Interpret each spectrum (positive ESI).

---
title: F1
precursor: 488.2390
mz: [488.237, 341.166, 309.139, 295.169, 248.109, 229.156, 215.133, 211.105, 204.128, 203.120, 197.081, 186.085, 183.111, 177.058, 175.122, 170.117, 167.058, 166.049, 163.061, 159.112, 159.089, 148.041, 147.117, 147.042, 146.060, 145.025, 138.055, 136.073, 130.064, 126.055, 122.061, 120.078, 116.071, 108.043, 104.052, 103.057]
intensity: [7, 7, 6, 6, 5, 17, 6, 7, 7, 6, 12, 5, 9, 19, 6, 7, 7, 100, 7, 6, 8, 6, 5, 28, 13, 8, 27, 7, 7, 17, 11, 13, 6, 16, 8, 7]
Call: Low-mass fragments fit 170.117 C9H16NO2+, 159.112 C7H15N2O2+, 147.117 C11H15+, 138.055 C7H8NO2+, 130.064 C9H8N+, 126.055 C6H8NO2+, 116.071 C5H10NO2+. It comes off at 3.9 min.

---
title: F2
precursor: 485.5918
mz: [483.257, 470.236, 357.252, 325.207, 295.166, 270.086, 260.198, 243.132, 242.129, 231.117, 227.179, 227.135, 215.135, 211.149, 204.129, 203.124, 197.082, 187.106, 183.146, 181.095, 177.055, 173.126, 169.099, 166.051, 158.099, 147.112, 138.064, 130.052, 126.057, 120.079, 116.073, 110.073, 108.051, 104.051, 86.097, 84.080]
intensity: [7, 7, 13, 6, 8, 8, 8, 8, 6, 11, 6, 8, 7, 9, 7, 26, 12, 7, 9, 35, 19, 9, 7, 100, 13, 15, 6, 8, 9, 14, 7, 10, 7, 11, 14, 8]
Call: Low-mass fragments fit 147.112 C6H15N2O2+, 84.080 C5H10N+. It comes off at 3.9 min.

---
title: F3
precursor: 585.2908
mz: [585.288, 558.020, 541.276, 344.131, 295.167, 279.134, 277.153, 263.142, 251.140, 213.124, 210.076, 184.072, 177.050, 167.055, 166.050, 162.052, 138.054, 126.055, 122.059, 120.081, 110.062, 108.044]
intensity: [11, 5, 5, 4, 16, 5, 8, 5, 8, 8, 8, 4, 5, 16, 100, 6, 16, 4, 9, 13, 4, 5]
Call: Low-mass fragments fit 122.059 C7H8NO+, 120.081 C8H10N+. It comes off at 4.0 min.

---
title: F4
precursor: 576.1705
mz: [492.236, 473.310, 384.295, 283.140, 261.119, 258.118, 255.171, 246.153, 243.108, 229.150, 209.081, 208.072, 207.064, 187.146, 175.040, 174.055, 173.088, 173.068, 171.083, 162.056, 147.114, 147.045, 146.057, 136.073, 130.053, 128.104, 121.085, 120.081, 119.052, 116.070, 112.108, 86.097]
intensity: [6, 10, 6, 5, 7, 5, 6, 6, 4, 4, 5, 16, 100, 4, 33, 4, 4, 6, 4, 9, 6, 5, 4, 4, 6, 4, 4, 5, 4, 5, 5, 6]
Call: Best ion formula, uncertain: C27H30NO13+. It comes off at 4.1 min.
Annotated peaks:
- m/z 258.118 C8H20NO8+
- m/z 209.081 C11H13O4+
- m/z 207.064 C11H11O4+
- m/z 175.040 C10H7O3+
- m/z 174.055 C10H8NO2+
- m/z 147.045 C9H7O2+
- m/z 121.085 C5H13O3+
- m/z 120.081 C8H10N+
- m/z 116.070 C5H10NO2+
- m/z 86.097 C5H12N+

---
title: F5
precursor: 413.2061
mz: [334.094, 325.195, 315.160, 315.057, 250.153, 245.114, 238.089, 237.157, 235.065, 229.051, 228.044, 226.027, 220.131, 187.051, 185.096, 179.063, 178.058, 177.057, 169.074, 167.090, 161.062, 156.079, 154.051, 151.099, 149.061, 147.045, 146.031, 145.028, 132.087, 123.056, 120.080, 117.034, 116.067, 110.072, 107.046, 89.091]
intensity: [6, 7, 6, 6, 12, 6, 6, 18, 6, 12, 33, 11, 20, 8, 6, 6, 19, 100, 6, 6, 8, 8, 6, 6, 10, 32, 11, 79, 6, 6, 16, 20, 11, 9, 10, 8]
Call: C23H29N2O5+; most likely C23H28N2O5 as [M+H]+. No structure assigned. Likely class: Cinnamic acids and derivatives. It comes off at 4.1 min.
Annotated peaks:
- m/z 315.160 C19H23O4+ loss of C4H6N2O
- m/z 187.051 C10H7N2O2+
- m/z 185.096 C13H13O+
- m/z 177.057 C13H7N+•
- m/z 147.045 C9H7O2+
- m/z 145.028 C9H5O2+
- m/z 123.056 C6H7N2O+
- m/z 117.034 C8H5O+
- m/z 107.046 C2H7N2O3+

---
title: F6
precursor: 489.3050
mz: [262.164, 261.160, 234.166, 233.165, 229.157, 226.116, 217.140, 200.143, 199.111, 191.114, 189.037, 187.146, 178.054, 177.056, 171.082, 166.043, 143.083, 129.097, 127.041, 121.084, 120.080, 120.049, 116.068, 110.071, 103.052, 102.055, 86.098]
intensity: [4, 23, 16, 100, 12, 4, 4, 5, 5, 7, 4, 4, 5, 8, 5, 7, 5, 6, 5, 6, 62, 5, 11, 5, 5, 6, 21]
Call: C26H41N4O5+; most likely C26H40N4O5 as [M+H]+. No structure assigned. Likely class: Polypeptides. A better scan would help confirm this. It comes off at 4.2 min.
Annotated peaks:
- m/z 261.160 C15H21N2O2+
- m/z 233.165 C14H21N2O+
- m/z 229.157 C14H19N3+•
- m/z 200.143 C14H18N+
- m/z 199.111 C14H15O+
- m/z 191.114 C6H15N4O3+
- m/z 120.080 C8H10N+
- m/z 110.071 C5H8N3+
- m/z 102.055 C4H8NO2+

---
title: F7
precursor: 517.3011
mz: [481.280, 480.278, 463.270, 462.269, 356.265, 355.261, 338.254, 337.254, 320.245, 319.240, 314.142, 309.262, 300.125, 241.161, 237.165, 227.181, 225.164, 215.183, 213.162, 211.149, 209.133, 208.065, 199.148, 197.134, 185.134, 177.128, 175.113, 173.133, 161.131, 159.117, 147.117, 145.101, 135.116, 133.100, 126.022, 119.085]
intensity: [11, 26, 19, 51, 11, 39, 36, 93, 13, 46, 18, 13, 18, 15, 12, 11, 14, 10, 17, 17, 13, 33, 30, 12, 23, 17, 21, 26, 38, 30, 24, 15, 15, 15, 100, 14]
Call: [M+H]+ of C26H45NO7S; probably taurohyocholic acid, CC(CCC(=O)NCCS(=O)(=O)O)C1CCC2C3C(O)C(O)C4CC(O)CCC4(C)C3CCC12C or a near isomer. Likely class: Steroids and steroid derivatives. What was isolated is the M+1 isotope of that ion. It comes off at 4.2 min.

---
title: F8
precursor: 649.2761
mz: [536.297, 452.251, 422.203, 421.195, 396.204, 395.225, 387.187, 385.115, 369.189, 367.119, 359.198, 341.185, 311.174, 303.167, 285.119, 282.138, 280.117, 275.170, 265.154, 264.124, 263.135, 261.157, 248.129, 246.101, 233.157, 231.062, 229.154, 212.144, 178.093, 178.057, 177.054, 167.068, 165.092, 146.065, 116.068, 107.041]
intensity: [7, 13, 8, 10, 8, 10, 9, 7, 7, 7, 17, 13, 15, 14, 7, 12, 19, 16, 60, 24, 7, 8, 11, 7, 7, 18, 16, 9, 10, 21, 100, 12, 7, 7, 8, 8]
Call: C35H41N2O10+; most likely C35H40N2O10 as [M+H]+. No structure assigned. A better scan would help confirm this. It comes off at 4.3 min.
Annotated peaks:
- m/z 422.203 C18H32NO10+
- m/z 395.225 C28H29NO+•
- m/z 341.185 C20H25N2O3+
- m/z 311.174 C19H23N2O2+
- m/z 280.117 C14H18NO5+
- m/z 265.154 C14H21N2O3+
- m/z 264.124 C17H16N2O+•
- m/z 229.154 C11H21N2O3+
- m/z 177.054 C10H9O3+

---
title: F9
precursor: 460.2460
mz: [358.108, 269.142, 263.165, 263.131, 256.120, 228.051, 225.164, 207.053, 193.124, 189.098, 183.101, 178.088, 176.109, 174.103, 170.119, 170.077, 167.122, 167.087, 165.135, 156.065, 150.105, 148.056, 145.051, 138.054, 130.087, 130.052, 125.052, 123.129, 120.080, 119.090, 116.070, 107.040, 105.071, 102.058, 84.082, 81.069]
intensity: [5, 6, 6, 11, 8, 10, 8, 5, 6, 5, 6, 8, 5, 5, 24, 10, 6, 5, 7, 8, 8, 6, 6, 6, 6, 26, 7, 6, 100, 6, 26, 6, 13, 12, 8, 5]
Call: Low-mass fragments fit 156.065 C7H10NO3+, 120.080 C8H10N+. Often a marker: 120.080 (phenylalanine immonium); isomers are possible. It comes off at 4.5 min.

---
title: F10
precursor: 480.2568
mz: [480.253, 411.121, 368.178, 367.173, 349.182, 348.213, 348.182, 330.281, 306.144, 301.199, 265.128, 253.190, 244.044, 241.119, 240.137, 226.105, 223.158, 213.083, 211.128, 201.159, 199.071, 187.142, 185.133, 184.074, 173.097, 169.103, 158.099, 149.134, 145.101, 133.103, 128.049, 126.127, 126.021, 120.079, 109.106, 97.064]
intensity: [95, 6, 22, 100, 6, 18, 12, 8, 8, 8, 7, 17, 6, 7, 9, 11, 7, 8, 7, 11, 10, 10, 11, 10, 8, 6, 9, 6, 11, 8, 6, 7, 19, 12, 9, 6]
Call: Low-mass fragments fit 145.101 C11H13+, 128.049 C9H6N+, 126.127 C8H16N+. It comes off at 4.7 min.

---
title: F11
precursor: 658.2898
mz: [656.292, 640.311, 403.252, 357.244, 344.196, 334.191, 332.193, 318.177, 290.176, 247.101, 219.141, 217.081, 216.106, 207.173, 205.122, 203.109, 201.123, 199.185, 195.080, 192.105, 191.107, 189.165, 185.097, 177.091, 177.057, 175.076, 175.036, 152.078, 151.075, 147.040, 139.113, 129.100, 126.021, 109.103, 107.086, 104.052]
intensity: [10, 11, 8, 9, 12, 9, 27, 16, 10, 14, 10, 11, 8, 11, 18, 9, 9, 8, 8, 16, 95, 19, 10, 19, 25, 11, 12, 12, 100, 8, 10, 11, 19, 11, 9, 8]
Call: Low-mass fragments fit 151.075 C9H11O2+, 107.086 C8H11+. It comes off at 4.8 min.

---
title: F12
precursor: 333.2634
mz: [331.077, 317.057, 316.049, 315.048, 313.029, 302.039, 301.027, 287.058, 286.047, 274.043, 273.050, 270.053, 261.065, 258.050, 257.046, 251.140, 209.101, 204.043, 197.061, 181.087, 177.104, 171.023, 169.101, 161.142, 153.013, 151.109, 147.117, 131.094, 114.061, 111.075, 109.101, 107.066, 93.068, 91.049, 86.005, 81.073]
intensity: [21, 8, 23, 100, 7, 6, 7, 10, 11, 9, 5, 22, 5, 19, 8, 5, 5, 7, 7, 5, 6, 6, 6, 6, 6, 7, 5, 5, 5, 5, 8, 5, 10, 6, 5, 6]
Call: Low-mass fragments fit 109.101 C8H13+. It comes off at 4.8 min.

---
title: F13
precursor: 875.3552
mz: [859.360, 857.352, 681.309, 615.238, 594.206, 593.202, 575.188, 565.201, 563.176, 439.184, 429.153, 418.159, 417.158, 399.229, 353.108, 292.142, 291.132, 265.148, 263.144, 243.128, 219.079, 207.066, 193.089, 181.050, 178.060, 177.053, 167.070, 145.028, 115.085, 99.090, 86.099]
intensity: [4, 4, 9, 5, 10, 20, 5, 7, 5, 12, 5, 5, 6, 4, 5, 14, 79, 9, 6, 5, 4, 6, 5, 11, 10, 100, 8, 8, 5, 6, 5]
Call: Best ion formula, uncertain: C46H55N2O15+. It comes off at 4.9 min.
Annotated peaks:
- m/z 681.309 C34H49O14+
- m/z 615.238 C27H39N2O14+
- m/z 593.202 C32H33O11+
- m/z 565.201 C26H33N2O12+
- m/z 563.176 C27H31O13+
- m/z 439.184 C24H27N2O6+
- m/z 429.153 C23H25O8+
- m/z 418.159 C32H20N+
- m/z 291.132 C15H19N2O4+
- m/z 181.050 C9H9O4+
- m/z 177.053 C10H9O3+
- m/z 167.070 C9H11O3+
- m/z 145.028 C9H5O2+

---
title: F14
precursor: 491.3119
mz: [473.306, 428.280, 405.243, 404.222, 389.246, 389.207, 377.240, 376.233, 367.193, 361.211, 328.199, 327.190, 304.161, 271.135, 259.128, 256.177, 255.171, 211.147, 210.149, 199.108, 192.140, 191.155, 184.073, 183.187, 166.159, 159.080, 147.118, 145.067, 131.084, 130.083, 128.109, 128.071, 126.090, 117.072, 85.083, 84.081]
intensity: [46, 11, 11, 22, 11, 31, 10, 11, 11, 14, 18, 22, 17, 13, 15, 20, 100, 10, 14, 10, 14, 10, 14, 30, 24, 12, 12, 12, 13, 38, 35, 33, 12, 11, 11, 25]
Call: Low-mass fragments fit 166.159 C11H20N+, 128.071 C6H10NO2+, 84.081 C5H10N+. Often a marker: 84.081 (lysine or pipecolate immonium); isomers are possible. It comes off at 5.2 min.

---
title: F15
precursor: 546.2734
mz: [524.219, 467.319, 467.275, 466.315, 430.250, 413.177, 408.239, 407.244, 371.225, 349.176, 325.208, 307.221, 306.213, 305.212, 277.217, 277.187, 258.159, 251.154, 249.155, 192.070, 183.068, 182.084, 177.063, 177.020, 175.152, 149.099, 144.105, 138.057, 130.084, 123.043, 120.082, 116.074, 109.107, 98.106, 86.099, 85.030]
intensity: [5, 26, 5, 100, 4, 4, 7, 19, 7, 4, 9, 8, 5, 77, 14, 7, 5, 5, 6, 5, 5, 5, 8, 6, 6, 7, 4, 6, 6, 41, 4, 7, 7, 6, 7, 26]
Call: C26H44NO9S+; most likely C26H43NO9S as [M+H]+. No structure assigned. It comes off at 5.3 min.

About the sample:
Species: Mus musculus
MS platform: maXis
Study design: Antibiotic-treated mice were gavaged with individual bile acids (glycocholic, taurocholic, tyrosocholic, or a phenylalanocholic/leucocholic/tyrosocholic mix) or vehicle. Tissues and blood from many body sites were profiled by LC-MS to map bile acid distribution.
This injection: treatment: gavage of Tyrosocholic acid; health: healthy; material: colon; method: C18 reverse phase, ESI positive, maXis Impact HD; background: antibiotic treated (ampicillin, vancomycin, neomycin, metronidazole); extract: methanol-water (7:3)
Study: Antibiotic Mice All Tissue
Keywords: Antibiotics, Bile Acids, Mice tissue
